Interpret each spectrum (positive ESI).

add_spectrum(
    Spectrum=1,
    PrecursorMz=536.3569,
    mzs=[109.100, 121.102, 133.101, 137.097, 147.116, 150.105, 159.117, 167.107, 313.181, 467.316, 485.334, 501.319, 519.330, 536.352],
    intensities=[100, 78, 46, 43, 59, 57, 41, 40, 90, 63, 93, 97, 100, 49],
    assignment=["C8H13+", "", "", "C9H13O+", "", "", "", "C10H15O2+", "", "", "", "C30H45O6+ (H2O + NH3 lost)", "C30H47O7+ (NH3 lost)", "C30H50NO7+ (precursor)"]
)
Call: Ion formula C30H50NO7+; adduct and structure open. This scan alone may not settle the call. Observed at 5.0 min.

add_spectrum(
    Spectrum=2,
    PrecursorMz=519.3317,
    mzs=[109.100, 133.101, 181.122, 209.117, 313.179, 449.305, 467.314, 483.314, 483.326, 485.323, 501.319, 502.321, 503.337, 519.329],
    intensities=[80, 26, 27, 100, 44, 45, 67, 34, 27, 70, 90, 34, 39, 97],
    assignment=["C8H13+", "", "C11H17O2+", "C12H17O3+", "C20H25O3+", "", "", "C30H43O5+ (2 H2O lost)", "", "", "C30H45O6+ (H2O lost)", "", "", "C30H47O7+ (precursor)"]
)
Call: Tentative composition C30H47O7+. This scan alone may not settle the call. Observed at 5.1 min.
Chance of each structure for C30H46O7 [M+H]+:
Cucurbitacin F, CC(C)(O)C=CC(=O)C(C)(O)C1C(O)CC2(C)C3CC=C4C(CC(O)C(O)C4(C)C)C3(C)C(=O)CC12C, p=0.15
CC(C)(C=CCC(C(=O)O)C1C(O)CC2(C)C3=CC(=O)C4C(C)(C)C(O)CCC4(C)C3CCC12C)OO, p=0.04
something else, p=0.81

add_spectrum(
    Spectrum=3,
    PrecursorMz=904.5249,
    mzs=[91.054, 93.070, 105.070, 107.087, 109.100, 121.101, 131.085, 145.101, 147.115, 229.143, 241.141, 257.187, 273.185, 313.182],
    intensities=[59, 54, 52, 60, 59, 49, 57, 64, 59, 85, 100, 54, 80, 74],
    assignment=["C7H7+", "C7H9+", "C8H9+", "C8H11+", "C8H13+", "", "C10H11+", "C11H13+", "", "C12H21O4+", "C13H21O4+", "C18H25O+", "C18H25O2+", ""]
)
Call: Tentative composition C45H78NO17+. This scan alone may not settle the call. Observed at 5.1 min.

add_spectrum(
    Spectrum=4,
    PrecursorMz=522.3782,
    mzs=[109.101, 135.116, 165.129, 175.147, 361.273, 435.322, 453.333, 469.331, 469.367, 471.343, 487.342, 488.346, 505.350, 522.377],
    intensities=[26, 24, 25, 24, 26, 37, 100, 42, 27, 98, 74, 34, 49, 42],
    assignment=["C8H13+", "", "C11H17O+", "", "C23H37O3+", "", "", "C30H45O4+ (2 H2O + NH3 lost)", "", "", "C30H47O5+ (H2O + NH3 lost)", "", "C30H49O6+ (NH3 lost)", "C30H52NO6+ (precursor)"]
)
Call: Ion C30H52NO6+, likely [M+NH4]+ of C30H48O6; structure open. Observed at 5.1 min.

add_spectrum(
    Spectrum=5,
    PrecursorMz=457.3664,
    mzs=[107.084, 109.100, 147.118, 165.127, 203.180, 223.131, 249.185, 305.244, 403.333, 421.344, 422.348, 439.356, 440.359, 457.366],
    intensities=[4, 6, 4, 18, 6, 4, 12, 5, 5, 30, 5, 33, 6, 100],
    assignment=["C8H11+", "C8H13+", "", "C11H17O+", "C15H23+", "C13H19O3+", "C16H25O2+", "C20H33O2+", "C30H43+ (3 H2O lost)", "C30H45O+ (2 H2O lost)", "", "C30H47O2+ (H2O lost)", "", "C30H49O3+ (precursor)"]
)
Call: Ion C30H49O3+, likely [M+H]+ of C30H48O3; structure open. Observed at 5.2 min.

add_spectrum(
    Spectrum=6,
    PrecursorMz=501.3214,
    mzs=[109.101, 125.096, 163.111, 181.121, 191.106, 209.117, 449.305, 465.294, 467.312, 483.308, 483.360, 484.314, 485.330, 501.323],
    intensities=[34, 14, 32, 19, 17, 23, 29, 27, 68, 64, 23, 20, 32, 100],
    assignment=["C8H13+", "C8H13O+", "C11H15O+", "C11H17O2+", "C12H15O2+", "C12H17O3+", "", "C30H41O4+ (2 H2O lost)", "", "C30H43O5+ (H2O lost)", "", "", "", "C30H45O6+ (precursor)"]
)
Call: Tentative composition C30H45O6+. Observed at 5.2 min.

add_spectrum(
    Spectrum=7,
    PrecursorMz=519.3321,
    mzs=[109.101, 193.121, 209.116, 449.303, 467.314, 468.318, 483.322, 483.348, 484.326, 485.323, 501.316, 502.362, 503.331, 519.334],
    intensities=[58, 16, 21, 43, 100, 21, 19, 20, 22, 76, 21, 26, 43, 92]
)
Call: Tentative composition C30H47O7+. This scan alone may not settle the call. Observed at 5.2 min.

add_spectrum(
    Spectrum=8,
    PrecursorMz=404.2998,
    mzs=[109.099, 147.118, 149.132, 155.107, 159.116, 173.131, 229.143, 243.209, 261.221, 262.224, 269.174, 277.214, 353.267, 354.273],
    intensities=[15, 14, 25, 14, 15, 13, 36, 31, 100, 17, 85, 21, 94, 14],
    assignment=["", "", "", "C9H15O2+", "", "C13H17+", "C12H21O4+", "C18H27+", "C18H29O+", "", "", "C18H29O2+", "", ""]
)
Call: Ion C21H42NO6+, likely [M+NH4]+ of C21H38O6; structure open. Observed at 5.2 min.

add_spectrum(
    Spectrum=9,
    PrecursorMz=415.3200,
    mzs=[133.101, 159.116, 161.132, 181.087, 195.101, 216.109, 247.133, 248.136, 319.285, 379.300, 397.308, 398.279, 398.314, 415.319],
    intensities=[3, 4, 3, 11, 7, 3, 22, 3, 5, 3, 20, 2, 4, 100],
    assignment=["", "", "", "C10H13O3+", "C11H15O3+", "", "C15H19O3+", "", "", "C27H39O+ (2 H2O lost)", "C27H41O2+ (H2O lost)", "", "", "C27H43O3+ (precursor)"]
)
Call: Ion formula C27H43O3+; adduct and structure open. This scan alone may not settle the call. Observed at 5.2 min.
Chance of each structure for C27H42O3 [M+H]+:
delta7-Dafachronic acid, CC(CCCC(C)C1CCC2C3=CCC4CC(=O)CCC4(C)C3CCC21C)C(=O)O, p=0.13
something else, p=0.87

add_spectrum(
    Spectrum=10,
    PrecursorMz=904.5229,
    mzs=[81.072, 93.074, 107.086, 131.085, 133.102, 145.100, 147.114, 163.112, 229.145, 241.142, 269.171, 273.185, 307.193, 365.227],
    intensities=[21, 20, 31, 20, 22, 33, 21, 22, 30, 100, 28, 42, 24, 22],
    assignment=["", "", "C8H11+", "C10H11+", "", "C11H13+", "", "C11H15O+", "", "C13H21O4+", "C15H25O4+", "C18H25O2+", "", "C28H29+"]
)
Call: Tentative composition C45H78NO17+. This scan alone may not settle the call. Observed at 5.2 min.

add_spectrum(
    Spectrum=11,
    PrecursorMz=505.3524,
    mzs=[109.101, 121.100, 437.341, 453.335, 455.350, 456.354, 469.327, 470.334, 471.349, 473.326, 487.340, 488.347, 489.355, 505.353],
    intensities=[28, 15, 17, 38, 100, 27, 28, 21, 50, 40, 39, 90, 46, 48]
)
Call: Ion C30H49O6+, likely [M+H]+ of C30H48O6; structure open. Observed at 5.3 min.

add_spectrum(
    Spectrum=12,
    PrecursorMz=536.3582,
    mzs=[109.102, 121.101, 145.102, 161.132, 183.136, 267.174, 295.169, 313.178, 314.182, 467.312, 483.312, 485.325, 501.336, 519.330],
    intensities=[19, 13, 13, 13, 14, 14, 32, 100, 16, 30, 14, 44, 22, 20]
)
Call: Ion formula C30H50NO7+; adduct and structure open. This scan alone may not settle the call. Observed at 5.3 min.

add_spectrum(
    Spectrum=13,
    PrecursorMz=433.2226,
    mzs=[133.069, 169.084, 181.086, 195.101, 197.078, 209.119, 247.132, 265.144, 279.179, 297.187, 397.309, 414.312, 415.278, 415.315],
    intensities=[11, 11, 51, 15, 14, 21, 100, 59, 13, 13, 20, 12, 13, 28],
    assignment=["", "C9H13O3+", "C10H13O3+", "C11H15O3+", "", "C12H17O3+", "C15H19O3+", "C15H21O4+", "C13H27O6+", "", "", "", "", ""]
)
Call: [M+H]+ of C24H32O7, probably 3,4-dimethyl-2,5-bis(3,4,5-trimethoxyphenyl)oxolane, COc1cc(C2OC(c3cc(OC)c(OC)c(OC)c3)C(C)C2C)cc(OC)c1OC. Likely class: Furanoid lignans. Observed at 5.3 min.
Chance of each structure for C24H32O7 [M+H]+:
3,4-dimethyl-2,5-bis(3,4,5-trimethoxyphenyl)oxolane, COc1cc(C2OC(c3cc(OC)c(OC)c(OC)c3)C(C)C2C)cc(OC)c1OC, p=0.83
COc1cc(OC)c(C2OC(C)C(c3cc(OC)c(OC)cc3OC)C2C)cc1OC, p=0.06
something else, p=0.11

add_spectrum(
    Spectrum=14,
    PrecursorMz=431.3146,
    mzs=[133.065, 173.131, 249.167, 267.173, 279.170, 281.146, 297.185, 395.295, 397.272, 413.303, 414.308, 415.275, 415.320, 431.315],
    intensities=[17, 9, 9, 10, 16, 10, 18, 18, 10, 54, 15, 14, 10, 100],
    assignment=["C9H9O+", "C13H17+", "", "", "", "", "", "C27H39O2+ (2 H2O lost)", "C26H37O3+ (CH6O lost)", "C27H41O3+ (H2O lost)", "", "", "", "C27H43O4+ (precursor)"]
)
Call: Tentative composition C27H43O4+. Observed at 5.3 min.

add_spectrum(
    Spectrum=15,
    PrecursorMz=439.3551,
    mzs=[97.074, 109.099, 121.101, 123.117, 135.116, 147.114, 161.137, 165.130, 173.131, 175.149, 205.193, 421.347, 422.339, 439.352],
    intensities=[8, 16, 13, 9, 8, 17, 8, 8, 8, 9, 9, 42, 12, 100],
    assignment=["", "C8H13+", "", "", "", "", "", "", "C13H17+", "", "C15H25+", "C30H45O+ (H2O lost)", "", "C30H47O2+ (precursor)"]
)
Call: Tentative composition C30H47O2+. Observed at 5.3 min.

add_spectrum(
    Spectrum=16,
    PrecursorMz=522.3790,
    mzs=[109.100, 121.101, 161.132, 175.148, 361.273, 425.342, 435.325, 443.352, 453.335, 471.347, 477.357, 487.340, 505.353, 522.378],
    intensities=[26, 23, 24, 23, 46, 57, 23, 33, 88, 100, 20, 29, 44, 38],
    assignment=["C8H13+", "", "", "", "C23H37O3+", "C29H45O2+ (CH7NO4 lost)", "", "C29H47O3+ (CH5NO3 lost)", "", "", "C29H49O5+ (CH3NO lost)", "C30H47O5+ (H2O + NH3 lost)", "C30H49O6+ (NH3 lost)", "C30H52NO6+ (precursor)"]
)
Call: Ion C30H52NO6+, likely [M+NH4]+ of C30H48O6; structure open. Observed at 5.4 min.

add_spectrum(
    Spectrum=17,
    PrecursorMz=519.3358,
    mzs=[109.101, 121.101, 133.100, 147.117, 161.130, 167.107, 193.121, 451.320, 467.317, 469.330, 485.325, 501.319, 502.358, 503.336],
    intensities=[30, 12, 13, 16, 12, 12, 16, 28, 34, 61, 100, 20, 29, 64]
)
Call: Tentative composition C30H47O7+. This ion alone may not settle the call. Observed at 5.4 min.

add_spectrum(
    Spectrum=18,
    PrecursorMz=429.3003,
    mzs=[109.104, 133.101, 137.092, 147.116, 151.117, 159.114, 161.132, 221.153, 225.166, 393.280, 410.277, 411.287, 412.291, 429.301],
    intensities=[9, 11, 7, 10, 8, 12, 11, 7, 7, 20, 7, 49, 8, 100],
    assignment=["", "", "", "", "", "", "", "C14H21O2+", "C17H21+", "C27H37O2+ (2 H2O lost)", "", "C27H39O3+ (H2O lost)", "", "C27H41O4+ (precursor)"]
)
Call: Tentative composition C27H41O4+. Observed at 5.4 min.

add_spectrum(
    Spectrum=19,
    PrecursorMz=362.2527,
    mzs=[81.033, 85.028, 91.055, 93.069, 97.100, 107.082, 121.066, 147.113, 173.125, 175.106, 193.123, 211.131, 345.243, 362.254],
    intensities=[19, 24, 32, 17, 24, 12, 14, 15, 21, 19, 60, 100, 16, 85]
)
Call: Small ions: 97.100 C7H13+. Observed at 5.5 min.

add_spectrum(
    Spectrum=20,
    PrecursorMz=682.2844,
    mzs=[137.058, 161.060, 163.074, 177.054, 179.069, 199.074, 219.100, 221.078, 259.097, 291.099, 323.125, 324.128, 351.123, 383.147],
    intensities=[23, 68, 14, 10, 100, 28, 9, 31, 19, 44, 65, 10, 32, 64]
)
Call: Candidate ion formulas, none certain: C36H44NO12+ (98% of fragment height). Observed at 5.5 min.

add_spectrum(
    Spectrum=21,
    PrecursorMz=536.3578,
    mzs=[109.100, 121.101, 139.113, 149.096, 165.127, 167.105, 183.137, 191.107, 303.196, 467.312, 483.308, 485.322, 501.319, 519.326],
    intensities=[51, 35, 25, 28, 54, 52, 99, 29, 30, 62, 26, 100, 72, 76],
    assignment=["C8H13+", "", "C9H15O+", "C10H13O+", "C11H17O+", "C10H15O2+", "C11H19O2+", "C12H15O2+", "C19H27O3+", "", "C30H43O5+ (2 H2O + NH3 lost)", "", "C30H45O6+ (H2O + NH3 lost)", "C30H47O7+ (NH3 lost)"]
)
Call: Ion formula C30H50NO7+; adduct and structure open. Observed at 5.5 min.

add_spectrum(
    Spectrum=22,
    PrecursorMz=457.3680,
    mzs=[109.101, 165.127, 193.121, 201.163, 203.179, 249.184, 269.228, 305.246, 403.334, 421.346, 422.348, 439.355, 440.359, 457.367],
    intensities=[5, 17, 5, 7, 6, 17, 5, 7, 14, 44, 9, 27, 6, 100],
    assignment=["C8H13+", "C11H17O+", "C12H17O2+", "C15H21+", "C15H23+", "C16H25O2+", "C20H29+", "C20H33O2+", "C30H43+ (3 H2O lost)", "C30H45O+ (2 H2O lost)", "", "C30H47O2+ (H2O lost)", "", "C30H49O3+ (precursor)"]
)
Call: Ion C30H49O3+, likely [M+H]+ of C30H48O3; structure open. Observed at 5.6 min.

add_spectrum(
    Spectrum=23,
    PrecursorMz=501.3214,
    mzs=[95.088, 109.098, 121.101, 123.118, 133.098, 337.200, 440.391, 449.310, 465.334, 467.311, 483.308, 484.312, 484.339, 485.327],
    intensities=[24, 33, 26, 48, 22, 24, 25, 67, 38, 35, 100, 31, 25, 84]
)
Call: Ion formula C30H45O6+; adduct and structure open. This ion alone may not settle the call. Observed at 5.6 min.

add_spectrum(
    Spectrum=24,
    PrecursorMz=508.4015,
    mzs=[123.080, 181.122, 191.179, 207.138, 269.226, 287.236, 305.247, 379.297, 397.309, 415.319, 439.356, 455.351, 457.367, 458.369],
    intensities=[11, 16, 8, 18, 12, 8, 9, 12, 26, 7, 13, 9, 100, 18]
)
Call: Ion C30H54NO5+, likely [M+NH4]+ of C30H50O5; structure open. Observed at 5.7 min.

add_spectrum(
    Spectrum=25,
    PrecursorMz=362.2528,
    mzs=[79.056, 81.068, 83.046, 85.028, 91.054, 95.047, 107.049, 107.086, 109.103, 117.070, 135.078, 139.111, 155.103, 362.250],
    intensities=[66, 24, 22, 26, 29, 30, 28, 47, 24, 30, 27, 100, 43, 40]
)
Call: Small ions: 79.056 C6H7+. Observed at 5.7 min.

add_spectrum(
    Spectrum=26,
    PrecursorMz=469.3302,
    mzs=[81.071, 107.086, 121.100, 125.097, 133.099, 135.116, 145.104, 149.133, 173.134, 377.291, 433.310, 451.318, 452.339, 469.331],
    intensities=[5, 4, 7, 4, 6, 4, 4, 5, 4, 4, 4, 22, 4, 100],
    assignment=["C6H9+", "C8H11+", "", "C8H13O+", "", "", "", "", "C13H17+", "", "C30H41O2+ (2 H2O lost)", "C30H43O3+ (H2O lost)", "", "C30H45O4+ (precursor)"]
)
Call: Ion formula C30H45O4+; adduct and structure open. This scan alone may not settle the call. Observed at 5.7 min.

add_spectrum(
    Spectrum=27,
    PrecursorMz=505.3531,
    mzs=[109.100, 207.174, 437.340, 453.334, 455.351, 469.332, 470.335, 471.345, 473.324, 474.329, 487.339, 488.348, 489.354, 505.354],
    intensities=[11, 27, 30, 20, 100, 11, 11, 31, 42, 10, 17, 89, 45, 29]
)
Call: Tentative composition C30H49O6+. This scan alone may not settle the call. Observed at 5.8 min.

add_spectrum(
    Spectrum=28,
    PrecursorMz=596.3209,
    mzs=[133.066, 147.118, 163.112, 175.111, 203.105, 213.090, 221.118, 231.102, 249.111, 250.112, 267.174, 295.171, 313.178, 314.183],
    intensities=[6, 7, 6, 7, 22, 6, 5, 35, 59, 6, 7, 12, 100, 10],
    assignment=["C9H9O+", "", "C11H15O+", "", "", "", "C13H17O3+", "C14H15O3+", "", "", "", "", "", ""]
)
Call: Tentative composition C32H47NNaO8+. This ion alone may not settle the call. Observed at 5.8 min.

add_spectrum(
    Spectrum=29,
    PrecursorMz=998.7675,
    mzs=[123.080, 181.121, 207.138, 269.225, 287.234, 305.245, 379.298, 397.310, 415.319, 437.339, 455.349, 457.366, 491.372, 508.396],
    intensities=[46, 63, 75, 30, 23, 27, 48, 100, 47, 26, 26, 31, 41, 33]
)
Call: No annotation. Observed at 5.8 min.

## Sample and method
Source given for the study: eudicotyledons
Acquired on: Maxis II q-TOF
Preparation in this study: Plant extracts analysed on a Maxis II q-TOF with MS2 acquisition; solvent blanks and pooled QC injections interspersed.
Project: Various plant parts
Repository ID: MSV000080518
